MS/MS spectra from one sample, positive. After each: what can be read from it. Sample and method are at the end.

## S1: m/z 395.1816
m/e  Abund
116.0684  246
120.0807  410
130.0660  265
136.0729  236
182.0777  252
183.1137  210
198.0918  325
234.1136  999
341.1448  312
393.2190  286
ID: By mass alone: 130.0660 C9H8N+, 120.0807 C8H10N+. Possible markers: 130.0660 (indole methylene), 120.0807 (phenylalanine immonium). No confident formula. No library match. Eluted at 2.7 min.

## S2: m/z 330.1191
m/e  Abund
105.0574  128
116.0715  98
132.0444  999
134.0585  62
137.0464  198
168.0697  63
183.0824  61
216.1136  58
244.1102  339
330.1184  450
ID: Ion formula probably C15H16N5O4+. A better scan would help confirm this. Eluted at 2.4 min.
Peaks:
330.1184 precursor
216.1136 C12H14N3O+ (C3H2N2O3 lost)
137.0464 C5H5N4O+ (C10H11NO3 lost)
132.0444 C8H6NO+ (C7H10N4O3 lost)
116.0715 C5H10NO2+
105.0574 C7H7N+•

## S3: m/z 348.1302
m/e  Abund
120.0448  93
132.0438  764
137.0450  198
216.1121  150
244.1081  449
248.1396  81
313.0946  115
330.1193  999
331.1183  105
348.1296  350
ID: Mass differences fit H2O to 330.1193, H2O + NH3 to 313.0946. No confident formula. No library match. Eluted at 2.4 min.

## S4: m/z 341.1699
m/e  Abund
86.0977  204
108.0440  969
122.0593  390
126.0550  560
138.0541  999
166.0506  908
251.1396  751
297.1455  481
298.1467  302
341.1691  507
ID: Tentative formulas, best first: C16H25N2O6+ 0.30. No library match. Eluted at 2.4 min.

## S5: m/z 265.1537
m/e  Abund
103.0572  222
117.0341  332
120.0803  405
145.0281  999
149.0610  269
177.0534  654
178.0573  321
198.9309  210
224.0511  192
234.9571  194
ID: Ion C14H21N2O3+, likely [M+H]+ of C14H20N2O3; structure open. Eluted at 2.0 min.

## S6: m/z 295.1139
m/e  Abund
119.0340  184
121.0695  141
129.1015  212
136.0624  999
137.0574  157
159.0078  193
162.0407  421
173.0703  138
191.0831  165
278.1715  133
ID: Ion formula probably C11H15N6O4+. Eluted at 2.2 min.
Peaks:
162.0407 C6H4N5O+ (C5H11NO3 lost)
136.0624 C5H6N5+ (C6H9NO4 lost)

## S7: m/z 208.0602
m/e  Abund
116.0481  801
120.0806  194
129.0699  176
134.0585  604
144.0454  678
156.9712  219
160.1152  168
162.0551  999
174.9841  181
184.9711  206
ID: Ion C10H10NO4+, likely [M+H]+ of C10H9NO4; structure open. Much of the strong signal is not assigned to this ion. Eluted at 2.3 min.

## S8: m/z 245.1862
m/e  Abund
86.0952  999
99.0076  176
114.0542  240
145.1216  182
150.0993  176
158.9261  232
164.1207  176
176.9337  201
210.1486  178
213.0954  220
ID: Ion formula probably C12H25N2O3+. A better scan would help confirm this. Much of the strong signal is not assigned to this ion. Eluted at 2.4 min.

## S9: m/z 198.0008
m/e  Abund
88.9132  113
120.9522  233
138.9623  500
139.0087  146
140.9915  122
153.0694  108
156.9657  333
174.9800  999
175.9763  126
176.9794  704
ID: Likely inorganic or metal-containing ion. A better scan would help confirm this. Eluted at 2.1 min.

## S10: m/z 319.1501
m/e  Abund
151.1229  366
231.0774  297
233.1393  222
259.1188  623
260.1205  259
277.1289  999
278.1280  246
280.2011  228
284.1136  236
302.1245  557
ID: Ion formula probably C14H19N6O3+. A better scan would help confirm this. Eluted at 1.9 min.
Peaks:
302.1245 C14H16N5O3+ (NH3 lost)
284.1136 C14H14N5O2+ (H2O + NH3 lost)
277.1289 C13H17N4O3+ (CH2N2 lost)
259.1188 C13H15N4O2+ (CH4N2O lost)
233.1393 C12H17N4O+ (C2H2N2O2 lost)
231.0774 C12H11N2O3+ (C2H8N4 lost)
151.1229 C9H15N2+ (C5H4N4O3 lost)

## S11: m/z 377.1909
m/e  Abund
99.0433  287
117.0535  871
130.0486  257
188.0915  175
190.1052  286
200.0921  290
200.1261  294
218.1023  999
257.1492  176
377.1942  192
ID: By mass alone: 117.0535 C5H9O3+. No confident formula. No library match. Eluted at 2.4 min.

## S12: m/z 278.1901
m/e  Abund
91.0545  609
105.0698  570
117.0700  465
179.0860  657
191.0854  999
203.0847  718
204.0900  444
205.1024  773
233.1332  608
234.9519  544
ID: Composition C20H24N+; not identified further. Much of the strong signal is not assigned to this ion. Eluted at 2.3 min.

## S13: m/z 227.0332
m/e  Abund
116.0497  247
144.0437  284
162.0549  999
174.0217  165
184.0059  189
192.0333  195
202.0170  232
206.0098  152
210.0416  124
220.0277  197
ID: No confident formula. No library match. Eluted at 1.6 min.

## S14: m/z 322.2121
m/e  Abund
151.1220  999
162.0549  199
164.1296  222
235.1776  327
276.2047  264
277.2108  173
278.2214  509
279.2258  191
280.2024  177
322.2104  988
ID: Ion formula probably C17H28N3O3+. Eluted at 1.8 min.

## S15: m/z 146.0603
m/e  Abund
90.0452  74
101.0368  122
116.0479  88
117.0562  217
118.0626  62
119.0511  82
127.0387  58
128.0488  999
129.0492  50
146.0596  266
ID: Composition C9H8NO+; not identified further. A better scan would help confirm this. Eluted at 2.5 min.
Peaks:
146.0596 precursor
128.0488 C9H6N+ (H2O lost)
117.0562 C8H7N+•

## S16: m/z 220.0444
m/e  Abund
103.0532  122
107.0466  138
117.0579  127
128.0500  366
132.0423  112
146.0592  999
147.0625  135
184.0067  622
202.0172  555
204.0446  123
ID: By mass alone: 128.0500 C9H6N+. No confident formula. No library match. Eluted at 2.5 min.

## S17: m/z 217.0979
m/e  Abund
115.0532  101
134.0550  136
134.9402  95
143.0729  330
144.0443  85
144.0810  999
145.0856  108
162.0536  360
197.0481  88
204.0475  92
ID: Ion C12H13N2O2+, likely [M+H]+ of C12H12N2O2; structure open. Eluted at 1.6 min.
Peaks:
162.0536 C9H8NO2+ (C3H5N lost)
144.0810 C10H10N+ (C2H3NO2 lost)
144.0443 C9H6NO+ (C3H7NO lost)
143.0729 C10H9N+•
115.0532 C9H7+ (C3H6N2O2 lost)

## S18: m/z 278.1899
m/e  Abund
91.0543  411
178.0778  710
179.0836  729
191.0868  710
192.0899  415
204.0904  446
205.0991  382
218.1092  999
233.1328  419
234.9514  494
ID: Composition C20H24N+; not identified further. Much of the strong signal is not assigned to this ion. Eluted at 1.8 min.

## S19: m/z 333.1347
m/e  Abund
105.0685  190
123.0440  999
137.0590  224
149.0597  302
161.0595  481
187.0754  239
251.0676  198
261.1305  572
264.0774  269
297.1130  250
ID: Ion formula probably C18H21O6+. Eluted at 2.7 min.
Peaks:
297.1130 C18H17O4+ (2 H2O lost)
264.0774 C17H12O3+•
187.0754 C12H11O2+ (C6H10O4 lost)
161.0595 C10H9O2+ (C8H12O4 lost)
149.0597 C9H9O2+ (C9H12O4 lost)
137.0590 C8H9O2+ (C10H12O4 lost)
123.0440 C7H7O2+

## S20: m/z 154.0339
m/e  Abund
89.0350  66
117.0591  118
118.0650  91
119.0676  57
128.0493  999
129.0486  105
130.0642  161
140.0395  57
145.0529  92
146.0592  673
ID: No confident formula. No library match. Eluted at 2.4 min.

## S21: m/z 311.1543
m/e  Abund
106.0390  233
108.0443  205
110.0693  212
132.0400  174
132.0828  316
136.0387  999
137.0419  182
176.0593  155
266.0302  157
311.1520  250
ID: No confident formula. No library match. Eluted at 2.6 min.

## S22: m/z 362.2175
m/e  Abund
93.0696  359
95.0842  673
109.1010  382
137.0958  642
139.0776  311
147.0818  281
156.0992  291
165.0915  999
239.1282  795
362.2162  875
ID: Likely the lipid CAR 10:1;O3 (C17H31NO7, [M+H]+). A better scan would help confirm this. Eluted at 2.5 min.
Peaks:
362.2162 precursor
165.0915 C10H13O2+ (C7H19NO5 lost)
137.0958 C9H13O+
109.1010 C8H13+
95.0842 C7H11+
93.0696 C7H9+

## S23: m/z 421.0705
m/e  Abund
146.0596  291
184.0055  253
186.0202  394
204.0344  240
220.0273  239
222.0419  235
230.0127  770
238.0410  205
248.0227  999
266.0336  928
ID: Tentative formulas, best first: C18H17N2O8S+ 0.14. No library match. Eluted at 2.6 min.

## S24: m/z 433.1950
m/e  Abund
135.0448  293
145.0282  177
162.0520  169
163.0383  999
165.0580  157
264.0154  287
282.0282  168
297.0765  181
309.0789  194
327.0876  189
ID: Ion formula probably C22H29N2O7+. A better scan would help confirm this. Eluted at 1.9 min.

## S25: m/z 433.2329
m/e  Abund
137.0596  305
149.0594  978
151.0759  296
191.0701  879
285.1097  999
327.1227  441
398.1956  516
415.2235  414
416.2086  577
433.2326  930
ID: Ion formula probably C23H33N2O6+. Eluted at 2.7 min.
Peaks:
433.2326 precursor
416.2086 C23H30NO6+ (NH3 lost)
415.2235 C23H31N2O5+ (H2O lost)
398.1956 C23H28NO5+ (H2O + NH3 lost)
191.0701 C11H11O3+
151.0759 C9H11O2+
149.0594 C9H9O2+
137.0596 C8H9O2+

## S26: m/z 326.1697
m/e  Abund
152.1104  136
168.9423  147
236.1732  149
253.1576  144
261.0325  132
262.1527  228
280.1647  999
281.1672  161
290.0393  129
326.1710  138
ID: Mass differences fit CH2O2 to 280.1647, CH2O2 + H2O to 262.1527. No confident formula. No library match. Eluted at 1.9 min.

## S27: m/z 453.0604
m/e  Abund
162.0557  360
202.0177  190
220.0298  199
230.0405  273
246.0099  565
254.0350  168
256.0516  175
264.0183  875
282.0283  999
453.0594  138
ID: Tentative formulas, best first: C18H17N2O10S+ 0.15. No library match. Eluted at 1.6 min.

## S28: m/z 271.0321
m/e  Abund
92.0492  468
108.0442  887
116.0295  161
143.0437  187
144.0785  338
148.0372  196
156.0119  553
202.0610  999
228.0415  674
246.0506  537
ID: Composition C9H11N4O2S2+; not identified further. Much of the strong signal is not assigned to this ion. Eluted at 2.7 min.

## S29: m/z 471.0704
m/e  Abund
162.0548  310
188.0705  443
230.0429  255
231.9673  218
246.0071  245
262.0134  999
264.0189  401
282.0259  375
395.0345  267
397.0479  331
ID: Tentative formulas, best first: C18H19N2O11S+ 0.55. If right, neutral C18H18N2O11S, [M+H]+. If C18H19N2O11S+: main product ions: 397.0479 C15H13N2O11+, 395.0345 C15H11N2O11+, 230.0429 C12H8NO4+, 188.0705 C11H10NO2+, 162.0548 C9H8NO2+. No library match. Eluted at 1.6 min.

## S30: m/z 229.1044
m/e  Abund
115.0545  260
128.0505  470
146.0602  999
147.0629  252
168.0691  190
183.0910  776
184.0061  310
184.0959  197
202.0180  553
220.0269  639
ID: By mass alone: 115.0545 C9H7+. No confident formula. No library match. Eluted at 2.5 min.

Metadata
Sample origin: Mus musculus
MS platform: maXis
Study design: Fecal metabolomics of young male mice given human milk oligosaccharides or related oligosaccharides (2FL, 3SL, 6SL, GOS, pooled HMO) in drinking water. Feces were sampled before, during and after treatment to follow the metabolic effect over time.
Treatment: 6SL in drinking water
Treatment stage: Treatment
Method: C18 reverse phase, positive ESI LC-MS/MS
Material: feces
Time: day of treatment: d7
